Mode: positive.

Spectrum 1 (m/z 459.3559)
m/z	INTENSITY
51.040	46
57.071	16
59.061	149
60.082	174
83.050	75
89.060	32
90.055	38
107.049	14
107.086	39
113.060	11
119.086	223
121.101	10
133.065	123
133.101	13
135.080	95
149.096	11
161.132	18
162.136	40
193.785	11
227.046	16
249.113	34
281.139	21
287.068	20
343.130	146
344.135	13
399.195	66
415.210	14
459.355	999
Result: Low-mass fragments fit 133.101 C10H13+, 133.065 C9H9O+, 119.086 C9H11+, 107.086 C8H11+, 107.049 C7H7O+, 90.055 C3H8NO2+, 89.060 C4H9O2+, 83.050 C5H7O+. RT 153 s.

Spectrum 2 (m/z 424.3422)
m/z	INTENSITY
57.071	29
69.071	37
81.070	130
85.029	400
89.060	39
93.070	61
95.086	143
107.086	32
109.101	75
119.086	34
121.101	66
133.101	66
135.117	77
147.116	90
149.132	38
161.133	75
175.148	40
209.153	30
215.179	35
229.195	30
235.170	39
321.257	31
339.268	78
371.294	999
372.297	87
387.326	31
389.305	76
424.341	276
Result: The ion is C25H46NO4+. RT 220 s.

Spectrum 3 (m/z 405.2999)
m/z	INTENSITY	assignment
67.055	94	C5H7+
77.006	185
81.070	180	C6H9+
92.021	147
95.086	206	C7H11+
102.055	316
107.085	113	C8H11+
109.101	217	C8H13+
121.101	187	C9H13+
133.101	90	C10H13+
145.101	611	C11H13+
147.117	216	C11H15+
149.133	225	C11H17+
159.117	97	C12H15+
161.133	87	C12H17+
199.148	266	C15H19+
201.164	92	C15H21+
213.164	86	C16H21+
215.179	244	C16H23+
309.258	999	C23H33+ (C2H8O4 lost)
319.241	182
337.252	349
349.097	167
355.262	775
369.276	284
373.273	871
374.276	88
405.300	677	C25H41O4+ precursor
Result: Tentatively methyl (3alpha)-3-hydroxy-12-oxocholan-24-oate, COC(=O)CCC(C)C1CCC2C3CCC4CC(O)CCC4(C)C3CC(=O)C12C (C25H40O4, [M+H]+). Likely class: Steroids and steroid derivatives. (p = 0.52). RT 173 s.
Ranked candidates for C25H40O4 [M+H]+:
methyl (3alpha)-3-hydroxy-12-oxocholan-24-oate, COC(=O)CCC(C)C1CCC2C3CCC4CC(O)CCC4(C)C3CC(=O)C12C 52%
COC1CCC2(C)C(CCC3C2CC(=O)C2(C)C(C(C)CCC(=O)O)CCC32)C1 9%
COC(=O)CCC(C)C1CCC2C3CCC4CCCCC4(C)C3C(O)C(=O)C12C 8%
COC(=O)CCC(C)C1CCC2C3C(=O)CC4CC(O)CCC4(C)C3CCC12C 4%
other 27%

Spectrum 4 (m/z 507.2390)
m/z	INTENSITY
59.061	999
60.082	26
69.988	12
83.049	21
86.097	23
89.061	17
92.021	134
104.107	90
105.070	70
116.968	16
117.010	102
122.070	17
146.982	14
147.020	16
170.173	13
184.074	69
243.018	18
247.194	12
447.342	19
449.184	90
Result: Low-mass fragments fit 105.070 C8H9+, 104.107 C5H14NO+. RT 183 s.

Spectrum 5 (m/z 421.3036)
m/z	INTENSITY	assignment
57.071	23	C4H9+
58.066	215	C3H8N+
64.048	15
67.055	37	C5H7+
69.071	20	C5H9+
71.086	37	C5H11+
73.029	16
79.055	19	C6H7+
81.070	71	C6H9+
83.086	18	C6H11+
84.081	424	C5H10N+
89.060	33
92.018	15
93.070	23	C7H9+
95.086	37	C7H11+
106.994	16
107.086	20	C8H11+
109.102	21	C8H13+
115.076	16
116.967	19
121.101	17
123.117	171	C9H15+
133.085	22
137.095	18	C7H14NaO+
275.119	17
376.259	34
403.319	22
421.303	999	C22H42N2NaO4+ precursor
Result: [M+Na]+ of C22H42N2O4; probably methyl (2S)-5-amino-2-(hexadecanoylamino)-5-oxopentanoate, CCCCCCCCCCCCCCCC(=O)NC(CCC(N)=O)C(=O)OC or a near isomer. Likely class: Carboxylic acids and derivatives. This ion alone may not settle the call. (p = 0.70). RT 271 s.

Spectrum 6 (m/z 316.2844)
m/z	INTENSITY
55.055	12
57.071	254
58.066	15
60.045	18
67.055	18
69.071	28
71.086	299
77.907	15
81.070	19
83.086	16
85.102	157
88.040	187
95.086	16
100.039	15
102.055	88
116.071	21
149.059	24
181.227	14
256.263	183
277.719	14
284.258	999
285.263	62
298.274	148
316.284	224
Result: Ion C18H38NO3+, likely [M+H]+ of C18H37NO3; structure open. RT 322 s.

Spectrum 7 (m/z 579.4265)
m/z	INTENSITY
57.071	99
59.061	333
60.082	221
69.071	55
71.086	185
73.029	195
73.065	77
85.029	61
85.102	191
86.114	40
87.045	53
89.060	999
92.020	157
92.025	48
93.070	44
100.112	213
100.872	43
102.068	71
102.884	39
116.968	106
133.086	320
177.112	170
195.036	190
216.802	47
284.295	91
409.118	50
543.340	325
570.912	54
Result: Low-mass fragments fit 100.112 C6H14N+, 89.060 C4H9O2+, 87.045 C4H7O2+, 85.102 C6H13+, 85.029 C4H5O2+, 73.065 C4H9O+, 73.029 C3H5O2+. Commonly read as 89.060 (polyethylene glycol unit), though other structures fit. RT 313 s.

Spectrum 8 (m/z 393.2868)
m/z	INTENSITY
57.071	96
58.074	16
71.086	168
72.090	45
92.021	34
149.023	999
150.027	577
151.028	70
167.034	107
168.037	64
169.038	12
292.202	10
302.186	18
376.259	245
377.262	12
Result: Low-mass fragments fit 149.023 C8H5O3+, 71.086 C5H11+. Commonly read as 149.023 (phthalate), though other structures fit. RT 230 s.

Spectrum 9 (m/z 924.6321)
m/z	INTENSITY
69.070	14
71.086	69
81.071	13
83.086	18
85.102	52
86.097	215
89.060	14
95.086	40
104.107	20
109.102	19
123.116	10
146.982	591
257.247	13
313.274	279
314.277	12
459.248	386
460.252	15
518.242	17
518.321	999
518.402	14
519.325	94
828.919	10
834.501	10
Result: Low-mass fragments fit 86.097 C5H12N+, 85.102 C6H13+, 71.086 C5H11+. Commonly read as 86.097 (leucine or isoleucine immonium), though other structures fit. RT 219 s.

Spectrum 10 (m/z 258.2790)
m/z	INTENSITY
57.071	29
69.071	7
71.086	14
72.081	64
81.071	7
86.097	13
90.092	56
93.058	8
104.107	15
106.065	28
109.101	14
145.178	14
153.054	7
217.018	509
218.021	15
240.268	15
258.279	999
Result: Tentative composition C16H36NO+. RT 147 s.

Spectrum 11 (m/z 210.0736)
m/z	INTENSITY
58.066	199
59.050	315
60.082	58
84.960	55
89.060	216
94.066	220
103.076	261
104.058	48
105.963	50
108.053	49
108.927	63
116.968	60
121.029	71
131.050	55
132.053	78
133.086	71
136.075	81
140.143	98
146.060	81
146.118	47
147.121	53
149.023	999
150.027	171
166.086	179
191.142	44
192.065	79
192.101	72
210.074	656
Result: Tentative composition C8H13NNaO4+. This ion alone may not settle the call. RT 105 s.

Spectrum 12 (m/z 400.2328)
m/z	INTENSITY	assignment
57.071	53	C4H9+
58.066	16
59.061	211
60.082	999	C3H10N+
69.071	15
73.029	20
83.086	12
101.060	11
119.086	17
133.065	17
167.070	14
170.918	11
171.056	14
175.015	76
191.231	12
199.073	54
223.133	541	C13H19O3+
224.137	21
225.783	13
231.078	65
265.144	97	C15H21O4+
266.146	13
283.154	23
287.142	20
299.162	26
324.218	16
355.201	47
382.409	18
Result: Ion C20H34NO7+, likely [M+H]+ of C20H33NO7; structure open. (p = 0.71). RT 175 s.

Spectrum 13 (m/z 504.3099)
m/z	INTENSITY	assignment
67.055	169	C5H7+
69.071	78	C5H9+
71.086	101	C5H11+
79.055	43	C6H7+
81.070	214	C6H9+
83.086	40	C6H11+
85.102	95	C6H13+
86.097	187	C5H12N+
89.060	257
91.055	50	C7H7+
92.023	96
93.070	178	C7H9+
95.086	184	C7H11+
104.107	210	C5H14NO+
109.102	38
121.065	115	C8H9O+
121.101	50	C9H13+
122.068	32
123.117	33
133.086	115
181.026	31
184.073	100	C5H15NO4P+
248.209	35
360.211	90
363.289	999
364.294	119
486.347	193
487.354	89
Result: Tentative composition C25H47NO7P+. A better scan would help confirm this. (p = 0.72). RT 217 s.

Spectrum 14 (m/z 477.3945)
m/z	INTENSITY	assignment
55.055	55	C4H7+
57.071	86	C4H9+
59.061	67
60.082	58
67.055	145	C5H7+
69.071	69	C5H9+
74.097	999
79.055	82	C6H7+
81.071	159	C6H9+
89.060	377
91.055	72	C7H7+
93.070	224	C7H9+
95.086	146	C7H11+
105.070	77	C8H9+
107.086	83	C8H11+
109.102	148	C8H13+
119.086	170	C9H11+
133.086	203
161.132	65	C12H17+
177.112	56
195.037	59
223.169	74
441.372	164
442.383	56
445.367	189
459.279	162
460.282	75
477.389	198
Result: Tentative composition C30H53O4+. (p = 0.66). RT 382 s.
Ranked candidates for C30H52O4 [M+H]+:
Protopanaxatriol, CC(C)=CCCC(C)(O)C1CCC2(C)C1C(O)CC1C3(C)CCC(O)C(C)(C)C3C(O)CC12C 36%
other 64%

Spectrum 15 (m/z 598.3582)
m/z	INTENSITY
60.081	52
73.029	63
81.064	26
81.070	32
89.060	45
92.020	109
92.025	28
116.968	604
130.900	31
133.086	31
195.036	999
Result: Tentative composition C31H52NO10+. The call may need more than this one scan. RT 389 s.

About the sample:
Sample origin: Homo sapiens
Acquired on: Q-Exactive MS
Study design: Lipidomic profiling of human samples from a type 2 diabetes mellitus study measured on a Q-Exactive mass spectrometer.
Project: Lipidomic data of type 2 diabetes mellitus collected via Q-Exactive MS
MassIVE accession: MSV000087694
